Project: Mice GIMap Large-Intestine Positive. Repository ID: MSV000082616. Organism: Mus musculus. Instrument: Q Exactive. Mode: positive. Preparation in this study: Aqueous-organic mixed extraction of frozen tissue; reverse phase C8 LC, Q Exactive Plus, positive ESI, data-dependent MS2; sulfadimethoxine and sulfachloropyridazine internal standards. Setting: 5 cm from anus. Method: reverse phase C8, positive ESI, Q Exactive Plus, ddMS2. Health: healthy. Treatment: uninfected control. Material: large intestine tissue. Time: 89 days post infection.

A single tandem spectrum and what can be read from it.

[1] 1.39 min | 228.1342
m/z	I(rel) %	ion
57.0700	15.1	C4H9+ (C6H9N3O3 lost)
60.0446	73.0	C2H6NO+ (C8H12N2O2 lost)
69.0699	13.3	C5H9+ (C5H9N3O3 lost)
70.0288	10.7	C3H4NO+ (C7H14N2O2 lost)
70.0652	14.3	C4H8N+ (C6H10N2O3 lost)
72.0808	19.9	C4H10N+ (C6H8N2O3 lost)
84.0444	14.8	C4H6NO+ (C6H12N2O2 lost)
84.0808	11.1	C5H10N+ (C5H8N2O3 lost)
86.0964	82.4	C5H12N+ (C5H6N2O3 lost)
110.0712	99.1	C5H8N3+ (C5H10O3 lost)
128.1069	10.9	C7H14NO+ (C3H4N2O2 lost)
153.9857	24.2
155.9828	10.3
156.0767	100.0	C6H10N3O2+ (C4H8O lost)
173.1283	45.4	C8H17N2O2+ (C2HNO lost)
181.9930	27.5
183.1127	16.1	C9H15N2O2+ (CH3NO lost)
198.0123	9.1
Result: The ion is C10H18N3O3+. Likely class: Carboxylic acids and derivatives. A better scan would help confirm this. Estimated probability 0.95.
Candidates for C10H17N3O3 [M+H]+, with the chance of each: Cordycedipeptide A, CCC(C)C1NC(=O)C(CC(N)=O)NC1=O, p=0.09 | CC(C)C1NC(=O)C(CCC(N)=O)NC1=O (in silico), p=0.08 | CC(C)CC1NC(=O)C(CC(N)=O)NC1=O, p=0.06 | none of these, p=0.77
